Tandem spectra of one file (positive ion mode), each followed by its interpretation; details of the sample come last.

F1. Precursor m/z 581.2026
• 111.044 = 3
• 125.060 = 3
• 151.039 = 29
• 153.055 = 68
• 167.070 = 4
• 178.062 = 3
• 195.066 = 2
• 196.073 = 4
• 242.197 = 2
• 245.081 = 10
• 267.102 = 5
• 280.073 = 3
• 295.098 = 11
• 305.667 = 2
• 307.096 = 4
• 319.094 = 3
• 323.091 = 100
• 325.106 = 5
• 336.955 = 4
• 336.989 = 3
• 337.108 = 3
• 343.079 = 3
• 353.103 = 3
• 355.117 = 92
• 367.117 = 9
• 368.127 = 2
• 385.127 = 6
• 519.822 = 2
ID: Assigned ions: 355.117 C20H19O6+, 323.091 C19H15O5+, 153.055 C8H9O3+. Ion formula probably C31H33O11+. Retention 6.3 min.

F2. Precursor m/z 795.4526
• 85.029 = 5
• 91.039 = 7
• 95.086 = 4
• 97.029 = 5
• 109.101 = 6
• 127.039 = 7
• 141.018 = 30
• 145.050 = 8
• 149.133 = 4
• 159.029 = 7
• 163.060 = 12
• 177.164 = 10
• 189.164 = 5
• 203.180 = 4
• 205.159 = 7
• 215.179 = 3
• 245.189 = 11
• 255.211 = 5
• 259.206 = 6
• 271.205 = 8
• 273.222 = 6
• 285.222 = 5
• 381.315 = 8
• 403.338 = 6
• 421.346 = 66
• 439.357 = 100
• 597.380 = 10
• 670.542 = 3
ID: Main product ions: 439.357 C30H47O2+, 421.346 C30H45O+, 163.060 C6H11O5+, 141.018 C6H5O4+. Ion C42H67O14+, likely [M+H]+ of C42H66O14; structure open. Retention 6.6 min.
Chance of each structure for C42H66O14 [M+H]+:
  CC1(C)CC(=O)C2(C)CCC3(C)C(=CCC4C5(C)CCC(OC6OC(C(=O)O)C(O)C(O)C6OC6OC(CO)C(O)C(O)C6O)C(C)(CO)C5CCC43C)C2C1 (0.11)
  none of these (0.89)

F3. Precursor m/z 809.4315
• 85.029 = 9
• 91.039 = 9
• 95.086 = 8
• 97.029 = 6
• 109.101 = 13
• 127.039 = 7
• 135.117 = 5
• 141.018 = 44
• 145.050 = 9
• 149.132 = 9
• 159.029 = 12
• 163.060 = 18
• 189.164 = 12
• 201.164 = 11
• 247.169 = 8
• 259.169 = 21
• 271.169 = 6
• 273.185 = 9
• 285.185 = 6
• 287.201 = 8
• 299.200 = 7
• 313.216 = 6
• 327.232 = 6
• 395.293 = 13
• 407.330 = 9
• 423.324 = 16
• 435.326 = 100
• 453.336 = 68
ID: Ion C42H65O15+, likely [M+H]+ of C42H64O15; structure open. Retention 6.5 min.
Chance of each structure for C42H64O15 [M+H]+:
  CC12CC(OC1=O)C1(C)CCC3(C)C(=CCC4C5(C)CCC(OC6OC(C(=O)O)C(O)C(O)C6OC6OC(CO)C(O)C(O)C6O)C(C)(CO)C5CCC43C)C1C2 (0.23)
  none of these (0.77)

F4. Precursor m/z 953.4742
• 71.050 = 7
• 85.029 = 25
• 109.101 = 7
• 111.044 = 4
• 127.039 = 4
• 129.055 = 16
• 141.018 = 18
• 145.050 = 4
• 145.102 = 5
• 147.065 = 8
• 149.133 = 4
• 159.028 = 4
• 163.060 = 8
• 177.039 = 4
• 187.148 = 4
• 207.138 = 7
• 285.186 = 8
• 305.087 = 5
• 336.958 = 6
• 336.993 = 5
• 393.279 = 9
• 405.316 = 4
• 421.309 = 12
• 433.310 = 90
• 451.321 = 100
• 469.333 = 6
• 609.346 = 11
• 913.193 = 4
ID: Fragments: 451.321 C30H43O3+, 433.310 C30H41O2+, 85.029 C4H5O2+. Ion C48H73O19+, likely [M+H]+ of C48H72O19; structure open. Retention 6.4 min.

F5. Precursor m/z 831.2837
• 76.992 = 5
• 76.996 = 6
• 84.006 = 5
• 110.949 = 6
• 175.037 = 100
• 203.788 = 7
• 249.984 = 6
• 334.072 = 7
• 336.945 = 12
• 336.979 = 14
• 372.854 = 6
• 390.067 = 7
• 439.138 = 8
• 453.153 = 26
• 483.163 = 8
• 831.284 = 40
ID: Fragments: 336.979 C11H6NaO11+, 175.037 C8H8NaO3+. Ion C42H48NaO16+, likely [M+Na]+ of C42H48O16; structure open. Retention 6.2 min.
Chance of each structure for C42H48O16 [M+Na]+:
  COc1cc(C(=O)C(CO)Oc2c(OC)cc(C3OCC4C(c5cc(OC)c(OC(CO)C(O)c6ccc(O)c(OC)c6)c(OC)c5)OCC34)cc2OC)ccc1O (in silico) (0.07)
  COc1cc(C(=O)C(CO)Oc2ccc(C(O)C(CO)Oc3c(OC)cc(C4OCC5C(c6cc(OC)c(O)c(OC)c6)OCC45)cc3OC)cc2OC)ccc1O (in silico) (0.03)
  COc1cc(C(=O)C(CO)Oc2c(OC)cc(C3OCC4C(c5cc(OC)c(OC(CO)C(O)c6cccc(O)c6OC)c(OC)c5)OCC34)cc2OC)ccc1O (in silico) (0.03)
  none of these (0.87)

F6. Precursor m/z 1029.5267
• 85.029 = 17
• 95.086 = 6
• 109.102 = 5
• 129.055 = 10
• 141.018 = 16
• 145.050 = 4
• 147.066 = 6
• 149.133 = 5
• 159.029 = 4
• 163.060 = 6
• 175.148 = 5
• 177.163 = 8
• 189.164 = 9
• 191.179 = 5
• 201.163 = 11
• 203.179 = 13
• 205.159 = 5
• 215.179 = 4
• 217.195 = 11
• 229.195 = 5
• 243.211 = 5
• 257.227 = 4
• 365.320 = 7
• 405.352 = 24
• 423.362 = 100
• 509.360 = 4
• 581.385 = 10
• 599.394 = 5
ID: Assigned ions: 423.362 C30H47O+, 405.352 C30H45+, 217.195 C16H25+, 203.179 C15H23+, 141.018 C6H5O4+, 85.029 C4H5O2+. [M+H]+ of C51H80O21; probably Pisumsaponin I, CC1OC(OC2C(OC3C(OC4CCC5(C)C(CCC6(C)C5CC=C5C7CC(C)(C)CC(OC(=O)CC(=O)O)C7(C)CCC56C)C4(C)CO)OC(C(=O)O)C(O)C3O)OC(CO)C(O)C2O)C(O)C(O)C1O or a near isomer. Retention 6.4 min.
Chance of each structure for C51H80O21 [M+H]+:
  Pisumsaponin I, CC1OC(OC2C(OC3C(OC4CCC5(C)C(CCC6(C)C5CC=C5C7CC(C)(C)CC(OC(=O)CC(=O)O)C7(C)CCC56C)C4(C)CO)OC(C(=O)O)C(O)C3O)OC(CO)C(O)C2O)C(O)C(O)C1O (0.08)
  3-(4'O-Malonyl)Rha(1-2)Gal(1-2)GluA-Soyasaponenol B( NMR), CC1OC(OC2C(OC3C(OC4CCC5(C)C(CCC6(C)C5CC=C5C7CC(C)(C)CC(O)C7(C)CCC56C)C4(C)CO)OC(C(=O)O)C(O)C3O)OC(CO)C(O)C2O)C(O)C(O)C1OC(=O)CC(=O)O (0.06)
  none of these (0.86)

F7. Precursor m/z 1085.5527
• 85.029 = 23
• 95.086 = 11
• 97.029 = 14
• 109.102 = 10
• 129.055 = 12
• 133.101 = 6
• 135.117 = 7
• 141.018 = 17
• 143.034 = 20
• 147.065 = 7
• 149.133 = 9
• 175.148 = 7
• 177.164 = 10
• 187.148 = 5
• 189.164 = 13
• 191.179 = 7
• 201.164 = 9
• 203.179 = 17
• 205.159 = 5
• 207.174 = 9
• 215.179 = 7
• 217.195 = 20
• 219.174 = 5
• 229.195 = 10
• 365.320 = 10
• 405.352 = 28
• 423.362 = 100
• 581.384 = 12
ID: Assigned ions: 423.362 C30H47O+, 405.352 C30H45+, 217.195 C16H25+, 203.179 C15H23+, 143.034 C6H7O4+, 85.029 C4H5O2+. Ion C54H85O22+, likely [M+H]+ of C54H84O22; structure open. Retention 6.6 min.

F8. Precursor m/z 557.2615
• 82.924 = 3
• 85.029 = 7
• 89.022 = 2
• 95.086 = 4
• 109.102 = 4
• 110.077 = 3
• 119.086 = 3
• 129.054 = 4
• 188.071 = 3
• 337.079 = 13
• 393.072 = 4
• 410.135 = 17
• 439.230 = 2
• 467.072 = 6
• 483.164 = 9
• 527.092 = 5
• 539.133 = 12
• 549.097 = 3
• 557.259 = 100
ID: Low-mass fragments fit 119.086 C9H11+, 109.102 C8H13+, 95.086 C7H11+, 85.029 C4H5O2+. Retention 6.3 min.

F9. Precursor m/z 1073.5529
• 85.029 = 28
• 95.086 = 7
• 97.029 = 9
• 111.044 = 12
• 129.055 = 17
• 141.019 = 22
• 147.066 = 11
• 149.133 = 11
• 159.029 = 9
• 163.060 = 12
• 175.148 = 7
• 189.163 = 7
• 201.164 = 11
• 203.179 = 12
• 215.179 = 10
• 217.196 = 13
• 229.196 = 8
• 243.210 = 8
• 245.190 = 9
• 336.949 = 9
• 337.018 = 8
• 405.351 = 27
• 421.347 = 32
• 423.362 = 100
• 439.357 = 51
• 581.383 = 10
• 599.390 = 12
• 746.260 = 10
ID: Fragment formulas: 439.357 C30H47O2+, 423.362 C30H47O+. [M+H]+ of C53H84O22; a weak lead is CC1OC(OC2C(O)COC(OC3C(OC4CCC5(C)C(CCC6(C)C5CC=C5C7CC(C)(C)CCC7(C(=O)OC7OC(CO)C(O)C(O)C7O)CCC56C)C4(C)C)OC(C(=O)O)C(O)C3O)C2O)C(O)C(O)C1O or something close to it. Retention 6.6 min.

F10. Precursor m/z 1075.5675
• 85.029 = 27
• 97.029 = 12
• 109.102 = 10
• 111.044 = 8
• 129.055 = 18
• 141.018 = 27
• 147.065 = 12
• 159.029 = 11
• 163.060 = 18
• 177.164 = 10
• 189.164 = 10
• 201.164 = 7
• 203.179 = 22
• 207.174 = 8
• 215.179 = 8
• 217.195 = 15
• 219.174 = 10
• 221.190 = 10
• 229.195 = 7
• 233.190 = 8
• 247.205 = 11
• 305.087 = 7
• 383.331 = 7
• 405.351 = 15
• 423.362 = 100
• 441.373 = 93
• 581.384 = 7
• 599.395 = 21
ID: Fragment formulas: 599.395 C36H55O7+, 441.373 C30H49O2+, 423.362 C30H47O+, 203.179 C15H23+, 141.018 C6H5O4+, 85.029 C4H5O2+. [M+H]+ of C53H86O22; probably CC1OC(OC2CC(C)(C)CC3C4=CCC5C6(C)CCC(OC7OC(C(=O)O)C(O)C(O)C7OC7OC(CO)C(O)C(O)C7OC7OCC(O)C(O)C7O)C(C)(CO)C6CCC5(C)C4(C)CCC23C)C(O)C(O)C1O or a near isomer. Retention 6.4 min.

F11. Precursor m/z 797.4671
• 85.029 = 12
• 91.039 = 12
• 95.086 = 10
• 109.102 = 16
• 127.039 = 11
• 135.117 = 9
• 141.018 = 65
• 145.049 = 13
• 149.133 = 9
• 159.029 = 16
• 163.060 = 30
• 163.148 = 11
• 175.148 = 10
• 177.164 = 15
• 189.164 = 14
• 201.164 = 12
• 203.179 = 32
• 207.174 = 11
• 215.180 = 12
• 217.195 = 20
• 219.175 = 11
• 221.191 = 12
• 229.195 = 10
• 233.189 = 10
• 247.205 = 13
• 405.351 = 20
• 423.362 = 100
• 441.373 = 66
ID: Fragment formulas: 441.373 C30H49O2+, 423.362 C30H47O+, 217.195 C16H25+, 203.179 C15H23+, 163.060 C6H11O5+, 141.018 C6H5O4+. [M+H]+ of C42H68O14; a weak lead is Soyasaponin III, CC1(C)CC(O)C2(C)CCC3(C)C(=CCC4C5(C)CCC(OC6OC(C(=O)O)C(O)C(O)C6OC6OC(CO)C(O)C(O)C6O)C(C)(CO)C5CCC43C)C2C1 or something close to it. Retention 6.4 min.
Chance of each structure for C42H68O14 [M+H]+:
  Soyasaponin III, CC1(C)CC(O)C2(C)CCC3(C)C(=CCC4C5(C)CCC(OC6OC(C(=O)O)C(O)C(O)C6OC6OC(CO)C(O)C(O)C6O)C(C)(CO)C5CCC43C)C2C1 (0.66)
  CC1(C)CC2C3=CCC4C5(C)CCC(OC6OC(C(=O)O)C(O)C(O)C6OC6OC(CO)C(O)C(O)C6O)C(C)(CO)C5CCC4(C)C3(C)CCC2(C)CC1O (0.07)
  none of these (0.27)

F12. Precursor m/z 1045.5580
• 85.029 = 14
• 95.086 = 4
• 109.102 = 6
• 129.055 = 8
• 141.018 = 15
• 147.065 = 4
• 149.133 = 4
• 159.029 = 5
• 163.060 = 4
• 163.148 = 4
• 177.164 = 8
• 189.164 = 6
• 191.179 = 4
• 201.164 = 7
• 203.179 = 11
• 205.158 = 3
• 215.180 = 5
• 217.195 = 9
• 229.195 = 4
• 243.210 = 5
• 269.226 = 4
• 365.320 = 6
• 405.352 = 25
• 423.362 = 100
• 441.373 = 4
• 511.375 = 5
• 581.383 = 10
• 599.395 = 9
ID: Peaks explained: 423.362 C30H47O+, 405.352 C30H45+, 141.018 C6H5O4+, 85.029 C4H5O2+. Ion C52H85O21+, likely [M+H]+ of C52H84O21; structure open. Retention 6.6 min.

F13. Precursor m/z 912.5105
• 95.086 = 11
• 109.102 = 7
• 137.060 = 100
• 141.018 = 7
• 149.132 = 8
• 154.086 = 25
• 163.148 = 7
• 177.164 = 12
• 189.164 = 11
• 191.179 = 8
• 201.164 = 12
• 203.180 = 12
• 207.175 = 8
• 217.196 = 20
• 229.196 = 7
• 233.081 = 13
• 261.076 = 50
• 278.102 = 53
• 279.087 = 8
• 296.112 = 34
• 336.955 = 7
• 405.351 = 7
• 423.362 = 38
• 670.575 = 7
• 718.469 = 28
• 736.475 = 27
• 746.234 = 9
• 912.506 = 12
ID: Low-mass fragments fit 163.148 C12H19+, 154.086 C8H12NO2+, 149.132 C11H17+, 109.102 C8H13+, 95.086 C7H11+. Retention 6.4 min.

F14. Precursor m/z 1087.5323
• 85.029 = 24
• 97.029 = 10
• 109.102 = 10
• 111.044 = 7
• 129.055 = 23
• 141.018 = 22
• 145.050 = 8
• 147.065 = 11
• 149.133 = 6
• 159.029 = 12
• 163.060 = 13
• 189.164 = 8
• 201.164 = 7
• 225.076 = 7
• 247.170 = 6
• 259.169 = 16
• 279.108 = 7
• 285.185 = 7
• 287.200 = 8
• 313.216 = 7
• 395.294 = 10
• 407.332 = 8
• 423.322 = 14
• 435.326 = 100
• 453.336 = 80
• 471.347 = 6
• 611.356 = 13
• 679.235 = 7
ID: Fragment formulas: 453.336 C30H45O3+, 435.326 C30H43O2+, 85.029 C4H5O2+. Ion formula probably C53H83O23+. Retention 6.2 min.

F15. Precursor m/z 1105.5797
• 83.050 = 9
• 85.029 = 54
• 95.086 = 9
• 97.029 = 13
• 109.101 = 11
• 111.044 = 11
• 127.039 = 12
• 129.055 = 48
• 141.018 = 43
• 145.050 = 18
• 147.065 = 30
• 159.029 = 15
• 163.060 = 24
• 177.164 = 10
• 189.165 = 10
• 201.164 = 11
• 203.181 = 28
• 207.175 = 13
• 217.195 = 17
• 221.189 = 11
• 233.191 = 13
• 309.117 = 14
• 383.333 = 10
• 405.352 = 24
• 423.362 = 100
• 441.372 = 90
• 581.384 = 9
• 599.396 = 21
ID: Fragment formulas: 441.372 C30H49O2+, 423.362 C30H47O+. Ion C54H89O23+, likely [M+H]+ of C54H88O23; structure open. Retention 6.2 min.
Chance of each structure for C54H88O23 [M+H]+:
  Primulic acid, CC1OC(OC2C(OC3CCC4(C)C(CCC5(C)C4CC=C4C6CC(C)(C)CCC6(CO)C(O)CC45C)C3(C)C)OC(C(=O)O)C(OC3OC(COC4OC(CO)C(O)C(O)C4O)C(O)C(O)C3O)C2O)C(O)C(O)C1O (0.26)
  CC1OC(OC2C(OC3OC(CO)C(O)C(O)C3OC3OC(CO)C(O)C(O)C3O)OC(C(=O)OC3CCC4(C)C(CCC5(C)C4CC=C4C6CC(C)(C)CCC6(CO)C(O)CC45C)C3(C)C)C(O)C2O)C(O)C(O)C1O (0.06)
  none of these (0.68)

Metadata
Organism: Cytisus scoparius
Acquired on: Orbitrap Fusion
Setting: botanical garden, adult live plants
Dataset: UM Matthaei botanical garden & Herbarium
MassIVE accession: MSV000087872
